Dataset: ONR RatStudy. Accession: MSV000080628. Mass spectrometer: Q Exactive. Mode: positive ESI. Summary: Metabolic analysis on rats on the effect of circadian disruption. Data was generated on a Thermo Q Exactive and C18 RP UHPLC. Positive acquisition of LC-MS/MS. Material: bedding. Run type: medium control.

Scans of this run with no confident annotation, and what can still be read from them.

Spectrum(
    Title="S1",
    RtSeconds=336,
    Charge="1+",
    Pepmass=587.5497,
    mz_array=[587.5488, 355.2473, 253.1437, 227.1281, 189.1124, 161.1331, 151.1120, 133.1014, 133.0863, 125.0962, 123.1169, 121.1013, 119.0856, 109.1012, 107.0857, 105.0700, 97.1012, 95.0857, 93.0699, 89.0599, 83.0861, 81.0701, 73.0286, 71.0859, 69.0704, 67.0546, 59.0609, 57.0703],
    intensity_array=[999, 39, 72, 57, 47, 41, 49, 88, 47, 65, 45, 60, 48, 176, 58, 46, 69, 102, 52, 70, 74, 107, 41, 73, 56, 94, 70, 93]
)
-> [M+Na]+ of C36H72N2O2; a weak lead is N-[2-(hexadecanoylamino)ethyl]octadecanamide, CCCCCCCCCCCCCCCCCC(=O)NCCNC(=O)CCCCCCCCCCCCCCC or something close to it. This ion alone may not settle the call. Confidence 0.57.
Peak formulas, by exact mass: 587.5488: C36H72N2NaO2+ (precursor); 161.1331: C12H17+; 151.1120: C10H15O+; 133.1014: C10H13+; 125.0962: C8H13O+; 123.1169: C9H15+; 121.1013: C9H13+; 119.0856: C9H11+; 109.1012: C8H13+; 107.0857: C8H11+; 105.0700: C8H9+; 97.1012: C7H13+; 95.0857: C7H11+; 93.0699: C7H9+; 83.0861: C6H11+; 81.0701: C6H9+; 73.0286: C3H5O2+; 71.0859: C5H11+; 69.0704: C5H9+; 67.0546: C5H7+; 59.0609: C2H7N2+; 57.0703: C4H9+

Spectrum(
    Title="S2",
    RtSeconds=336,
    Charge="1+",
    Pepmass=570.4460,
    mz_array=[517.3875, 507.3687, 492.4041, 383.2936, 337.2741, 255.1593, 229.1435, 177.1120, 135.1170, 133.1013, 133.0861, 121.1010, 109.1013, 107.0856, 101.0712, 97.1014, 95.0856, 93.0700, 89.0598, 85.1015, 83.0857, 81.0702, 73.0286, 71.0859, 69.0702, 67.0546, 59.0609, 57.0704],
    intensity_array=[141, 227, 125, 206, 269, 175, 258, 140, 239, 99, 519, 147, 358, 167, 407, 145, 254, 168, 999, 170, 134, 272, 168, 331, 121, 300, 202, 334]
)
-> Small ions: 135.1170 C10H15+, 133.1013 C10H13+, 121.1010 C9H13+, 109.1013 C8H13+, 107.0856 C8H11+, 101.0712 C4H9N2O+, 97.1014 C7H13+, 95.0856 C7H11+, 93.0700 C7H9+, 89.0598 C4H9O2+, 85.1015 C6H13+, 83.0857 C6H11+, 81.0702 C6H9+, 73.0286 C3H5O2+, 71.0859 C5H11+, 69.0702 C5H9+, 67.0546 C5H7+, 59.0609 C2H7N2+, 57.0704 C4H9+. Formula: undetermined. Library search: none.

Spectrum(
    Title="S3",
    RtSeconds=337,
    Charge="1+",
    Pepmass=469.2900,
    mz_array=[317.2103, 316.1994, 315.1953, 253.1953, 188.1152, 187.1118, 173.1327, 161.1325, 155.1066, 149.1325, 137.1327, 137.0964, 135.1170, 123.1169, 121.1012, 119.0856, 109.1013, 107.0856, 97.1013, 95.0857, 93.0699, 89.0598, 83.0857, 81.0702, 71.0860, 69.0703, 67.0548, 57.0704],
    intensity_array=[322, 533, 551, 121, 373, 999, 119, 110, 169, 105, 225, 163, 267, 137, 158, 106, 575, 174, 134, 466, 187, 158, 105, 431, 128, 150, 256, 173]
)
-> Probably LPG O-16:1, C22H45O8P, as [M+H]+. A better scan would help confirm this. Confidence 0.74.
Peak formulas, by exact mass: 317.2103: C20H29O3+; 315.1953: C13H32O6P+; 253.1953: C19H25+; 187.1118: C13H15O+; 173.1327: C13H17+; 161.1325: C12H17+; 155.1066: C9H15O2+; 149.1325: C11H17+; 137.1327: C10H17+; 137.0964: C9H13O+; 135.1170: C10H15+; 123.1169: C9H15+; 121.1012: C9H13+; 119.0856: C9H11+; 109.1013: C8H13+; 107.0856: C8H11+; 97.1013: C7H13+; 95.0857: C7H11+; 93.0699: C7H9+; 89.0598: C4H9O2+; 83.0857: C6H11+; 81.0702: C6H9+; 71.0860: C5H11+; 69.0703: C5H9+; 67.0548: C5H7+; 57.0704: C4H9+

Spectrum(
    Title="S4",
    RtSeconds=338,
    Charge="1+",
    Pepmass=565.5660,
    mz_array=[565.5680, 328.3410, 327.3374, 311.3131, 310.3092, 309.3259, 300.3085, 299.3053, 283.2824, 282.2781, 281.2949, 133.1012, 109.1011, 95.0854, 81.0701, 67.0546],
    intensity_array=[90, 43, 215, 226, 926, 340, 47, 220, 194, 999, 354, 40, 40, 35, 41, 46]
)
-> Likely N-[2-(hexadecanoylamino)ethyl]octadecanamide, CCCCCCCCCCCCCCCCCC(=O)NCCNC(=O)CCCCCCCCCCCCCCC or a close isomer (C36H72N2O2, [M+H]+). Confidence 0.73.
Peak formulas, by exact mass: 565.5680: C36H73N2O2+ (precursor); 327.3374: C20H43N2O+; 310.3092: C20H40NO+; 309.3259: C20H41N2+; 299.3053: C18H39N2O+; 282.2781: C18H36NO+; 281.2949: C18H37N2+; 109.1011: C8H13+; 81.0701: C6H9+; 67.0546: C5H7+
Possible structures for C36H72N2O2 [M+H]+ (probability): N-[2-(hexadecanoylamino)ethyl]octadecanamide, CCCCCCCCCCCCCCCCCC(=O)NCCNC(=O)CCCCCCCCCCCCCCC 0.73; not listed 0.27

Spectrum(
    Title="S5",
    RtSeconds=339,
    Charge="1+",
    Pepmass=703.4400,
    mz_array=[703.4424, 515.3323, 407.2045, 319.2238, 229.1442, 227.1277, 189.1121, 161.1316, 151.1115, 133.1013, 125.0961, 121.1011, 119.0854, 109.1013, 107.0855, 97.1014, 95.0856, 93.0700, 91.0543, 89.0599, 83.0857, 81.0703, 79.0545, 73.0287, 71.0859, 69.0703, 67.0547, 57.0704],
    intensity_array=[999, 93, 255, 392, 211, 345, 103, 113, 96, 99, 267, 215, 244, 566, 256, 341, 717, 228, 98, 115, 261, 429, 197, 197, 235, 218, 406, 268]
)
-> Small ions: 133.1013 C10H13+, 121.1011 C9H13+, 119.0854 C9H11+, 109.1013 C8H13+, 107.0855 C8H11+, 97.1014 C7H13+, 95.0856 C7H11+, 93.0700 C7H9+, 91.0543 C7H7+, 89.0599 C4H9O2+, 83.0857 C6H11+, 81.0703 C6H9+, 79.0545 C6H7+, 73.0287 C3H5O2+, 71.0859 C5H11+, 69.0703 C5H9+, 67.0547 C5H7+, 57.0704 C4H9+. Formula candidates: C40H63O10+, score 0.30. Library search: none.

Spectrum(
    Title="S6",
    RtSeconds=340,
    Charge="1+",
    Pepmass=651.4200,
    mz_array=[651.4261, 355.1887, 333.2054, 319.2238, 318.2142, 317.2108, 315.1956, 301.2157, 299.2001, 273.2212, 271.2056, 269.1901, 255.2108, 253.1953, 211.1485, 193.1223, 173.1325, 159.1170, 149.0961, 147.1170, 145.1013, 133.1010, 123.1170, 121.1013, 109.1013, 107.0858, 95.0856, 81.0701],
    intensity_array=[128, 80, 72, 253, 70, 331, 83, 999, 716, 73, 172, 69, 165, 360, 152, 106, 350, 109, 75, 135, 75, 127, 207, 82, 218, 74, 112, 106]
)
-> Small ions: 173.1325 C13H17+, 159.1170 C12H15+, 147.1170 C11H15+, 145.1013 C11H13+, 133.1010 C10H13+, 123.1170 C9H15+, 121.1013 C9H13+, 109.1013 C8H13+, 107.0858 C8H11+, 95.0856 C7H11+, 81.0701 C6H9+. Formula: undetermined. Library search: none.

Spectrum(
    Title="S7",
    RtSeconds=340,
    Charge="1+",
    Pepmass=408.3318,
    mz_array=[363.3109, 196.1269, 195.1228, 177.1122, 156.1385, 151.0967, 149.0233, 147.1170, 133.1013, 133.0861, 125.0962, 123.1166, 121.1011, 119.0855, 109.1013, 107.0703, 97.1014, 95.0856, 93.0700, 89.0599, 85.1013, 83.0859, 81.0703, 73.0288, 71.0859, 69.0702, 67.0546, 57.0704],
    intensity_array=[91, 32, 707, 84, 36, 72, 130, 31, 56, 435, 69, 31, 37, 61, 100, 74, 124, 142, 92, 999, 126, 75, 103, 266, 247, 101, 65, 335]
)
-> [M+NH4]+ of C21H42O6; a weak lead is 2-[2-[2-(2-dodecoxyethoxy)ethoxy]ethoxy]ethyl formate, CCCCCCCCCCCCOCCOCCOCCOCCOC=O or something close to it. Likely class: Carboxylic acids and derivatives. Confidence 0.67.
Peak formulas, by exact mass: 363.3109: C20H43O5+ loss of CH3NO; 195.1228: C8H19O5+; 151.0967: C6H15O4+; 133.1013: C10H13+; 125.0962: C8H13O+; 119.0855: C9H11+; 109.1013: C8H13+; 107.0703: C4H11O3+; 97.1014: C7H13+; 95.0856: C7H11+; 93.0700: C7H9+; 85.1013: C6H13+; 83.0859: C6H11+; 81.0703: C6H9+; 73.0288: C3H5O2+; 71.0859: C5H11+; 69.0702: C5H9+; 67.0546: C5H7+; 57.0704: C4H9+
Possible structures for C21H42O6 [M+NH4]+ (probability): 2-[2-[2-(2-dodecoxyethoxy)ethoxy]ethoxy]ethyl formate, CCCCCCCCCCCCOCCOCCOCCOCCOC=O 0.67; not listed 0.33

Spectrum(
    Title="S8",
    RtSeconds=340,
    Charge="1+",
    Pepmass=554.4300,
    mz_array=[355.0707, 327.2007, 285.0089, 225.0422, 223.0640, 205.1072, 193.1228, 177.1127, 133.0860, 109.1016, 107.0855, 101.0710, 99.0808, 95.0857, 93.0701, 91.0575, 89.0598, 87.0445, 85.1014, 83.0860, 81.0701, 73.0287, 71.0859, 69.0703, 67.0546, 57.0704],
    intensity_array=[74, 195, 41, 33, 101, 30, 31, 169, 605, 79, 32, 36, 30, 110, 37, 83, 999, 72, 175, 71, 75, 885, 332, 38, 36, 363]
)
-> Ion formula probably C28H60NO9+. A better scan would help confirm this. Confidence 0.51.
Peak formulas, by exact mass: 327.2007: C14H31O8+; 177.1127: C8H17O4+; 133.0860: C6H13O3+; 109.1016: C8H13+; 95.0857: C7H11+; 89.0598: C4H9O2+; 87.0445: C4H7O2+; 85.1014: C6H13+; 83.0860: C6H11+; 81.0701: C6H9+; 73.0287: C3H5O2+; 71.0859: C5H11+; 57.0704: C4H9+
Possible structures for C28H56O9 [M+NH4]+ (probability): CCCCCCCCCCCCCC(=O)OCCOCCOCCOCCOCCOCCOCCO 0.11; not listed 0.89

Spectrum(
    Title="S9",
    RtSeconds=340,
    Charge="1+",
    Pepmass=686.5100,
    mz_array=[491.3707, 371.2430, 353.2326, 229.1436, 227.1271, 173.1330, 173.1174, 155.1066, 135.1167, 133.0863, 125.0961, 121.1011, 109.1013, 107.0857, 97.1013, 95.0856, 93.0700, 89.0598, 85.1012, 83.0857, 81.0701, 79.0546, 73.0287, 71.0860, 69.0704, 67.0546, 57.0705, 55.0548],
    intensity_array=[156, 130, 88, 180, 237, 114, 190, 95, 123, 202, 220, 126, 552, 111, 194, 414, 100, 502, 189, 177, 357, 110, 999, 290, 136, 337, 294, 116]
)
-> Ion formula probably C38H70NO9+.

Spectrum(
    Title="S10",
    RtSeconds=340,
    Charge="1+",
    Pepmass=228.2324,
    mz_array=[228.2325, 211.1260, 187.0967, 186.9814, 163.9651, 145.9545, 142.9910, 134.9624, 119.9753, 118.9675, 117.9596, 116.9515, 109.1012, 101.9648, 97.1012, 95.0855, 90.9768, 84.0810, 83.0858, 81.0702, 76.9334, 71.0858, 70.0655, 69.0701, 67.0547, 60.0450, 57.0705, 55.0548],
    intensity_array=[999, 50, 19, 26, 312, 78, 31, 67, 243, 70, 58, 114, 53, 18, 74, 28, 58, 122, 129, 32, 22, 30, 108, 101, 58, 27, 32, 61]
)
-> Ion formula probably C14H30NO+. A better scan would help confirm this.

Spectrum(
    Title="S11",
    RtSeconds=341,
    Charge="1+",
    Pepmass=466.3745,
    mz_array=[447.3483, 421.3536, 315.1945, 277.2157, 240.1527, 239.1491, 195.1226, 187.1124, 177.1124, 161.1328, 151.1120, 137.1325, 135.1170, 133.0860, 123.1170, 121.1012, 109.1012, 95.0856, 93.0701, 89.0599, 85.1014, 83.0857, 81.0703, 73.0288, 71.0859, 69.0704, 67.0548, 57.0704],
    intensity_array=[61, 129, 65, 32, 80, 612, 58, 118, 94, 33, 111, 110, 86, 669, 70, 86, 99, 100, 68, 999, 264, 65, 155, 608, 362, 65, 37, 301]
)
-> Likely formula C24H48O7 ([M+NH4]+, ion C24H52NO7+). A better scan would help confirm this. Confidence 0.82.
Peak formulas, by exact mass: 421.3536: C23H49O6+ loss of CH3NO; 239.1491: C10H23O6+; 195.1226: C8H19O5+; 187.1124: C13H15O+; 151.1120: C10H15O+; 137.1325: C10H17+; 135.1170: C10H15+; 123.1170: C9H15+; 121.1012: C9H13+; 109.1012: C8H13+; 95.0856: C7H11+; 93.0701: C7H9+; 85.1014: C6H13+; 83.0857: C6H11+; 81.0703: C6H9+; 73.0288: C3H5O2+; 71.0859: C5H11+; 69.0704: C5H9+; 57.0704: C4H9+
Possible structures for C24H48O7 [M+NH4]+ (probability): CCCCCCCCCCCCCC(=O)OCCOCCOCCOCCOCCO 0.06; CCCCCCCCCCCCCOCCOCCOCCOCCOCCOC=O (in silico) 0.05; CCCCCCCCCCCCOCCOCCOCCOCCOCCOC(C)=O 0.03; not listed 0.86

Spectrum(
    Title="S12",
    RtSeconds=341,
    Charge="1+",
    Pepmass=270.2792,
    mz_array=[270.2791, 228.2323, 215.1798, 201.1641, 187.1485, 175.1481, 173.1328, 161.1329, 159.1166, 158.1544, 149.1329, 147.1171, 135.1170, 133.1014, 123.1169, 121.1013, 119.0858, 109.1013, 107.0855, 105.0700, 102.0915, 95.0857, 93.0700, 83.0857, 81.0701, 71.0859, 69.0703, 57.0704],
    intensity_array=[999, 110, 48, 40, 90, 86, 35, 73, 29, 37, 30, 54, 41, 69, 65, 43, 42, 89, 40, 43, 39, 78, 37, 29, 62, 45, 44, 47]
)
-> Likely formula C17H35NO ([M+H]+, ion C17H36NO+). A better scan would help confirm this. Confidence 0.90.
Peak formulas, by exact mass: 270.2791: C17H36NO+ (precursor); 228.2323: C14H30NO+ loss of C3H6; 158.1544: C9H20NO+; 135.1170: C10H15+; 123.1169: C9H15+; 121.1013: C9H13+; 109.1013: C8H13+; 107.0855: C8H11+; 102.0915: C5H12NO+; 95.0857: C7H11+; 93.0700: C7H9+; 83.0857: C6H11+; 81.0701: C6H9+; 71.0859: C5H11+; 69.0703: C5H9+; 57.0704: C4H9+

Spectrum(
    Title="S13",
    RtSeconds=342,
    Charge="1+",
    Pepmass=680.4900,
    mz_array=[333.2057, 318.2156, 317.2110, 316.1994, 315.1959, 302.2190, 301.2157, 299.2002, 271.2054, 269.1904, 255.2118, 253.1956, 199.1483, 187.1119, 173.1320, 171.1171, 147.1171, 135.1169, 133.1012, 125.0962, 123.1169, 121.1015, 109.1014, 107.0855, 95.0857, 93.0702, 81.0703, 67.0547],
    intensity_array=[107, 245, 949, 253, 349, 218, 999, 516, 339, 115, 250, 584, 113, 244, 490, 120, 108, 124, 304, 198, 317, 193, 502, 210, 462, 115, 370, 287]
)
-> Ion formula probably C42H66NO6+. Confidence 0.59.
Peak formulas, by exact mass: 333.2057: C20H29O4+; 317.2110: C20H29O3+; 315.1959: C20H27O3+; 301.2157: C20H29O2+; 299.2002: C20H27O2+; 271.2054: C19H27O+; 269.1904: C19H25O+; 255.2118: C19H27+; 253.1956: C19H25+; 199.1483: C15H19+; 187.1119: C13H15O+; 173.1320: C13H17+; 171.1171: C13H15+; 147.1171: C11H15+; 135.1169: C10H15+; 133.1012: C10H13+; 125.0962: C8H13O+; 123.1169: C9H15+; 121.1015: C9H13+; 109.1014: C8H13+; 107.0855: C8H11+; 95.0857: C7H11+; 93.0702: C7H9+; 81.0703: C6H9+; 67.0547: C5H7+

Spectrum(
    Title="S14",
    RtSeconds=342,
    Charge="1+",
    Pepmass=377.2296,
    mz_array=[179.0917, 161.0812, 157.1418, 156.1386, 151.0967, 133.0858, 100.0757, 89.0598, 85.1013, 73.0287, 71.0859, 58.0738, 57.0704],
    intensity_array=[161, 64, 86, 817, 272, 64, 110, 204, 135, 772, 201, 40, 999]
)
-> Small ions: 89.0598 C4H9O2+, 85.1013 C6H13+, 73.0287 C3H5O2+, 71.0859 C5H11+, 57.0704 C4H9+. Formula candidates: C17H33N2O7+, score 0.14. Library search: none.

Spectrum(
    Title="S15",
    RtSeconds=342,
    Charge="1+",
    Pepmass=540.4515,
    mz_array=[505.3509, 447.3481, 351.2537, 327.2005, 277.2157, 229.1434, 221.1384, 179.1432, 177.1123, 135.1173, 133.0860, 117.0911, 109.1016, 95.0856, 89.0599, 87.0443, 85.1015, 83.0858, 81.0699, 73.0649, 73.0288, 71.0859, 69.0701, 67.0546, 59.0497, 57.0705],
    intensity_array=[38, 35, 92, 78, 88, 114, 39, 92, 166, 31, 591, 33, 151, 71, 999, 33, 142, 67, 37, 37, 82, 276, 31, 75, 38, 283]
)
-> Likely formula C28H58O8 ([M+NH4]+, ion C28H62NO8+). Likely class: Organooxygen compounds. Confidence 0.88.
Peak formulas, by exact mass: 327.2005: C14H31O8+; 277.2157: C18H29O2+; 229.1434: C12H21O4+; 179.1432: C12H19O+; 109.1016: C8H13+; 95.0856: C7H11+; 85.1015: C6H13+; 83.0858: C6H11+; 73.0288: C3H5O2+; 71.0859: C5H11+; 67.0546: C5H7+; 57.0705: C4H9+
Possible structures for C28H58O8 [M+NH4]+ (probability): CCCCCCCCCCCCCCOCCOCCOCCOCCOCCOCCOCCO 0.50; not listed 0.50

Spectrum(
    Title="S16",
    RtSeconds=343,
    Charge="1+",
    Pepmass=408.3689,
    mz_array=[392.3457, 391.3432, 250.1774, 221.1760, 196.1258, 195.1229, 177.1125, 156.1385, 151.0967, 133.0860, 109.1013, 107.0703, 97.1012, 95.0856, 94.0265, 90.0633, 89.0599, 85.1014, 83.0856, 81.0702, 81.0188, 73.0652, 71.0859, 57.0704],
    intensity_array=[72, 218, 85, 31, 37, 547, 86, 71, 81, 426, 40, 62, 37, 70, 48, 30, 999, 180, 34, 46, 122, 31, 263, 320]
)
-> [M+NH4]+ of C22H46O5; a weak lead is 2-[2-[2-(2-tetradecoxyethoxy)ethoxy]ethoxy]ethanol, CCCCCCCCCCCCCCOCCOCCOCCOCCO or something close to it. Confidence 0.68.
Peak formulas, by exact mass: 391.3432: C22H47O5+ loss of NH3; 195.1229: C8H19O5+; 156.1385: C9H18NO+; 151.0967: C6H15O4+; 109.1013: C8H13+; 107.0703: C4H11O3+; 95.0856: C7H11+; 85.1014: C6H13+; 81.0702: C6H9+; 81.0188: CH5O4+; 71.0859: C5H11+; 57.0704: C4H9+
Possible structures for C22H46O5 [M+NH4]+ (probability): 2-[2-[2-(2-tetradecoxyethoxy)ethoxy]ethoxy]ethanol, CCCCCCCCCCCCCCOCCOCCOCCOCCO 0.68; not listed 0.32

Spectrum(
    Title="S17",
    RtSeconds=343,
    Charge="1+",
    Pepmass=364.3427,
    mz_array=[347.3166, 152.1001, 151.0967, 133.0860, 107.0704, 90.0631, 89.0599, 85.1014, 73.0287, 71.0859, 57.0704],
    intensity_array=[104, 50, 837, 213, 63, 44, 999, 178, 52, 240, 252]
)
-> Likely 2-[2-(2-tetradecoxyethoxy)ethoxy]ethanol, CCCCCCCCCCCCCCOCCOCCOCCO or a close isomer (C20H42O4, [M+NH4]+). Confidence 0.71.
Peak formulas, by exact mass: 347.3166: C20H43O4+ loss of NH3; 151.0967: C6H15O4+; 107.0704: C4H11O3+; 85.1014: C6H13+; 73.0287: C3H5O2+; 71.0859: C5H11+; 57.0704: C4H9+
Possible structures for C20H42O4 [M+NH4]+ (probability): 2-[2-(2-tetradecoxyethoxy)ethoxy]ethanol, CCCCCCCCCCCCCCOCCOCCOCCO 0.71; not listed 0.29

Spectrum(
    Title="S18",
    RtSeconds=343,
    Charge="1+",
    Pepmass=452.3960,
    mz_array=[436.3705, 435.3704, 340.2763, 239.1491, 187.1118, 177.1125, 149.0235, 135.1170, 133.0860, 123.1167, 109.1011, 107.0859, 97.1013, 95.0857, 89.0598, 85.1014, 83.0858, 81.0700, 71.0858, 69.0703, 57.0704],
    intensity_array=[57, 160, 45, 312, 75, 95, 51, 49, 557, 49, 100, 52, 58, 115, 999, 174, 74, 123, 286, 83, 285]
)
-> [M+NH4]+ of C24H50O6; a weak lead is CCCCCCCCCCCCCCOCCOCCOCCOCCOCCO or something close to it. Confidence 0.53.
Peak formulas, by exact mass: 435.3704: C24H51O6+ loss of NH3; 239.1491: C10H23O6+; 135.1170: C10H15+; 123.1167: C9H15+; 109.1011: C8H13+; 107.0859: C8H11+; 97.1013: C7H13+; 95.0857: C7H11+; 85.1014: C6H13+; 83.0858: C6H11+; 81.0700: C6H9+; 71.0858: C5H11+; 69.0703: C5H9+; 57.0704: C4H9+
Possible structures for C24H50O6 [M+NH4]+ (probability): CCCCCCCCCCCCCCOCCOCCOCCOCCOCCO 0.53; not listed 0.47

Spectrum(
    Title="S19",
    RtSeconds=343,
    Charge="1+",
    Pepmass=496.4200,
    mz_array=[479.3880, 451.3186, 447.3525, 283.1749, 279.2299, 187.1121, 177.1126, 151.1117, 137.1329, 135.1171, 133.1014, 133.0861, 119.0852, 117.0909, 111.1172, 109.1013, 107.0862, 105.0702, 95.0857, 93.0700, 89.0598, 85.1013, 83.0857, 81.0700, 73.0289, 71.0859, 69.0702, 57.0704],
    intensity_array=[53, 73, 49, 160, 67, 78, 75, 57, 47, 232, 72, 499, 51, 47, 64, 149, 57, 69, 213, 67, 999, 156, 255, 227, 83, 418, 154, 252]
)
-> Likely formula C26H54O7 ([M+NH4]+, ion C26H58NO7+). A better scan would help confirm this. Confidence 0.82.
Peak formulas, by exact mass: 283.1749: C12H27O7+; 187.1121: C13H15O+; 151.1117: C10H15O+; 137.1329: C10H17+; 135.1171: C10H15+; 133.1014: C10H13+; 119.0852: C9H11+; 117.0909: C6H13O2+; 111.1172: C8H15+; 109.1013: C8H13+; 107.0862: C8H11+; 105.0702: C8H9+; 95.0857: C7H11+; 93.0700: C7H9+; 85.1013: C6H13+; 83.0857: C6H11+; 81.0700: C6H9+; 73.0289: C3H5O2+; 71.0859: C5H11+; 69.0702: C5H9+; 57.0704: C4H9+
Possible structures for C26H54O7 [M+NH4]+ (probability): 3,6,9,12,15,18-Hexaoxadotriacontan-1-ol, CCCCCCCCCCCCCCOCCOCCOCCOCCOCCOCCO 0.28; CCCCCCCCCCCCC(C)OCCOCCOCCOCCOCCOCCO (in silico) 0.05; not listed 0.67
